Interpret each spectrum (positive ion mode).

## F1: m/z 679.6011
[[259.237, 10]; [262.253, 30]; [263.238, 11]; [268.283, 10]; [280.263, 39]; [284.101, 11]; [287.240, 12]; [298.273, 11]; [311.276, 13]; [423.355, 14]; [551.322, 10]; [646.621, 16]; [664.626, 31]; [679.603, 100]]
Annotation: Tentative composition C46H79O3+. This scan alone may not settle the call. Much of the strong signal is not assigned to this ion. Retention time: 623 s.

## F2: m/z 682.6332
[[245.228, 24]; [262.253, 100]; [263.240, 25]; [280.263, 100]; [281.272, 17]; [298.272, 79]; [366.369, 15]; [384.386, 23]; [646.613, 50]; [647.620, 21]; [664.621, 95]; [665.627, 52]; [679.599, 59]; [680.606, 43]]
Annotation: Precursor loses H2O to 664.621, 2 H2O to 646.613. C42H84NO5+; most likely C42H83NO5 as [M+H]+. No structure assigned. This scan alone may not settle the call. (p = 0.84). Retention time: 626 s.

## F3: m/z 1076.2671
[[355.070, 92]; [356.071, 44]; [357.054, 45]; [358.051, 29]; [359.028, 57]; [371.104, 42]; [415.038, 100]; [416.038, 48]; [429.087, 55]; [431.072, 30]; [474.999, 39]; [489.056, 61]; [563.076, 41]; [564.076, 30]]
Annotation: Likely siloxane background ion. (p = 0.95). Retention time: 623 s.

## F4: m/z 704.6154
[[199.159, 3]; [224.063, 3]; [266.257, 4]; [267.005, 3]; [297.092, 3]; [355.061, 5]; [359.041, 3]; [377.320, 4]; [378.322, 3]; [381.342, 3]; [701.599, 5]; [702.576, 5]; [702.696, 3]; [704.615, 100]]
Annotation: The ion is C42H83NNaO5+. This ion alone may not settle the call. Retention time: 629 s.

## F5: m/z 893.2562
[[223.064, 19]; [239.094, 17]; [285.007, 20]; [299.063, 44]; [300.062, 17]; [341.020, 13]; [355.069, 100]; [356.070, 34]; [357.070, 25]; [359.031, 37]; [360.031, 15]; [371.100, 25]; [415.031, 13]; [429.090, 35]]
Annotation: Likely siloxane background ion. (p = 0.95). Retention time: 628 s.

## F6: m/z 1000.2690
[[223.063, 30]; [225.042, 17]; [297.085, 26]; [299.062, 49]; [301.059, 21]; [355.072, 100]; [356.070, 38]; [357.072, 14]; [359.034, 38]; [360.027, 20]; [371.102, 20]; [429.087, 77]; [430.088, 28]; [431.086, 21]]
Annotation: Likely siloxane background ion. (p = 0.95). Retention time: 629 s.

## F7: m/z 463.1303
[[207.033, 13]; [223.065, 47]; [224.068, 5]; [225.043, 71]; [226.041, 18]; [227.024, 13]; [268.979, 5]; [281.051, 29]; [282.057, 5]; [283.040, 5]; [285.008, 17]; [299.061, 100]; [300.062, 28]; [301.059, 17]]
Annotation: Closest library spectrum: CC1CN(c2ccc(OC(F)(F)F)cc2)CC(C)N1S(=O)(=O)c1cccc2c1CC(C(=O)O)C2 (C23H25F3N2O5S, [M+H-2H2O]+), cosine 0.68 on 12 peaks; too weak to name it. Retention time: 628 s.

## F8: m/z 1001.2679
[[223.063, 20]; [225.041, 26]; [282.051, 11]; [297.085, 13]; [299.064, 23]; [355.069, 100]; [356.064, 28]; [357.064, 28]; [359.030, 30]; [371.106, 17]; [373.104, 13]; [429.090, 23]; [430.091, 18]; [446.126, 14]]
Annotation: Likely siloxane background ion. (p = 0.95). Retention time: 620 s.

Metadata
Mass spectrometer: maXis
Run type: blank
Method: C18 reversed phase, ESI, maXis Q-TOF
Title: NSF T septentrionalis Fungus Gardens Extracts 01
